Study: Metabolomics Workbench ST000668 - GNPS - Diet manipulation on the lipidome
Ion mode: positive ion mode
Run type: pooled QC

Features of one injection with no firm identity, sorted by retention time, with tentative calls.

add_spectrum(spectrum_id="F1", rt_s=538, parent_mz=904.7569, mz=np.array([184.0728, 293.2107, 577.5183, 605.4761, 631.4916, 786.5931, 829.7100, 878.6997, 887.7317, 904.7468]), intensity=np.array([10, 6, 17, 32, 39, 6, 13, 75, 10, 100]), label=["", "C18H29O3+", "C37H69O4+", "C37H65O6+", "C39H67O6+", "", "", "", "C55H99O8+ loss of NH3", ""])
Tentative composition C55H102NO8+. (p = 0.87)

add_spectrum(spectrum_id="F2", rt_s=539, parent_mz=912.7622, mz=np.array([293.2099, 577.5159, 595.4680, 597.4839, 605.4749, 631.4910, 877.7258, 878.6971, 887.7275, 904.7430]), intensity=np.array([6, 20, 7, 6, 28, 36, 100, 28, 7, 69]), label=["C18H29O3+", "C37H69O4+", "C39H63O4+", "C39H65O4+", "C37H65O6+", "C39H67O6+", "C57H97O6+ loss of H2O + NH3", "", "", ""])
Tentative composition C57H102NO7+. A better scan would help confirm this. (p = 0.72)

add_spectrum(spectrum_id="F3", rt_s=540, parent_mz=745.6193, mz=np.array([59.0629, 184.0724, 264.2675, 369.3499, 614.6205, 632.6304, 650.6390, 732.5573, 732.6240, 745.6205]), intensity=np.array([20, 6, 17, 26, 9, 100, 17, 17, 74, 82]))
Tentative composition C42H86N2O6P+. A better scan would help confirm this.

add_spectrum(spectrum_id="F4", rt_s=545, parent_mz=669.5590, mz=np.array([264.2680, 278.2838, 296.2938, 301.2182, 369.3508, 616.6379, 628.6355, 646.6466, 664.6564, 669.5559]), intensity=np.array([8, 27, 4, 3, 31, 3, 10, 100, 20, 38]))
Tentative composition C47H73O2+. A better scan would help confirm this. Much of the strong signal is not assigned to this ion.

add_spectrum(spectrum_id="F5", rt_s=547, parent_mz=645.5573, mz=np.array([135.1163, 147.1158, 149.1316, 161.1320, 175.1458, 243.2092, 277.2141, 367.3353, 369.3502, 645.5575]), intensity=np.array([5, 6, 3, 5, 3, 4, 7, 11, 100, 40]), label=["C10H15+", "C11H15+", "", "C12H17+", "", "", "C18H29O2+", "C27H43+", "C27H45+", "C45H73O2+ precursor"])
A weak lead: CE 18:4, C45H72O2, [M+H]+. (p = 0.60)

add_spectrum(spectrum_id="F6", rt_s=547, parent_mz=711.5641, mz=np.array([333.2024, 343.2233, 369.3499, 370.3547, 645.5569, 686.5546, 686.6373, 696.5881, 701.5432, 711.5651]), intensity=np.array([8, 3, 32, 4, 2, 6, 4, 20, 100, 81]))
Tentative composition C47H76NaO3+. Another ion of the same compound would help confirm this. Much of the strong signal is not assigned to this ion.

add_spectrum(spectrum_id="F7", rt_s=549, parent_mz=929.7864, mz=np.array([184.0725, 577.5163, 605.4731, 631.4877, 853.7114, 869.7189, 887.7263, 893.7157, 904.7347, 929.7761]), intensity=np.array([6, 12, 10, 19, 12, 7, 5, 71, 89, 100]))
The ion is C57H105N2O7+. Another ion of the same compound would help confirm this. Much of the strong signal is not assigned to this ion.

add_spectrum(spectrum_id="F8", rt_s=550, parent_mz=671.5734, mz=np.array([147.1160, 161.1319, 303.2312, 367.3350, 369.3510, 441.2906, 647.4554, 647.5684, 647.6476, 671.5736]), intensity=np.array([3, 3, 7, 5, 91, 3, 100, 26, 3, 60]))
The ion is C47H75O2+.

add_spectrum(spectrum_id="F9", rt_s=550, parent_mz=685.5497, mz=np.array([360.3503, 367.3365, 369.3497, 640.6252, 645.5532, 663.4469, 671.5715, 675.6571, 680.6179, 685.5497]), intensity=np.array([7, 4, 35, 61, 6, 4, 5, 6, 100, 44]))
Tentative composition C45H74NaO3+. A better scan would help confirm this. Much of the strong signal is not assigned to this ion.

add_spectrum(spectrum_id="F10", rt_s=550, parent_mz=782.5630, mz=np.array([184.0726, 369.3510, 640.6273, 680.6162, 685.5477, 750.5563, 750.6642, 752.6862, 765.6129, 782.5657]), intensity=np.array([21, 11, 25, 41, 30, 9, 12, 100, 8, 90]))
Tentative composition C44H81NO8P+. A better scan would help confirm this. Much of the strong signal is not assigned to this ion.

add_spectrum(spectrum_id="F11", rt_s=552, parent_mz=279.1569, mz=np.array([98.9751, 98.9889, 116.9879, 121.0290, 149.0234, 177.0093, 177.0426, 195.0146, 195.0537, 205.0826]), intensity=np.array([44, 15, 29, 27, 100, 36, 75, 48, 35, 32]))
C16H23O4+; most likely C16H22O4 as [M+H]+. No structure assigned. Much of the strong signal is not assigned to this ion.

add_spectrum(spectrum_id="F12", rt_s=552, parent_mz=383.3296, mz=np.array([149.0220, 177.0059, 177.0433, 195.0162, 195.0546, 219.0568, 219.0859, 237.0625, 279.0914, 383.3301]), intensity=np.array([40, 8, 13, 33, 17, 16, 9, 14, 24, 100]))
The ion is C27H43O+. A better scan would help confirm this. Much of the strong signal is not assigned to this ion.

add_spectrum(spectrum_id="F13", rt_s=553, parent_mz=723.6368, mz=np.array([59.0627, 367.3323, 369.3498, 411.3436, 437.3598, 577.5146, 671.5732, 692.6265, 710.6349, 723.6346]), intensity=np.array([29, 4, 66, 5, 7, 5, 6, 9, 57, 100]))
Tentative composition C47H83N2O3+. Another ion of the same compound would help confirm this. (p = 0.84)

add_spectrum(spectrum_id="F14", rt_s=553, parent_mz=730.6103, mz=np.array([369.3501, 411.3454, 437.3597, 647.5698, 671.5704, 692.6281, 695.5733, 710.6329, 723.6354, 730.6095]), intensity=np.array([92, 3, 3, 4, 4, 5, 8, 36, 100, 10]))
The ion is C49H80NO3+. Much of the strong signal is not assigned to this ion.

add_spectrum(spectrum_id="F15", rt_s=553, parent_mz=734.6400, mz=np.array([303.2298, 367.3347, 369.3503, 671.5720, 695.5720, 710.6365, 716.6294, 723.6360, 730.6074, 734.6409]), intensity=np.array([2, 3, 85, 5, 5, 16, 5, 43, 6, 100]), label=["", "", "C27H45+", "C47H75O2+ loss of C2H9NO", "", "", "C49H82NO2+ loss of H2O", "", "", "C49H84NO3+ precursor"])
A weak lead: CE 22:4;O, C49H80O3, [M+NH4]+. (p = 0.57)
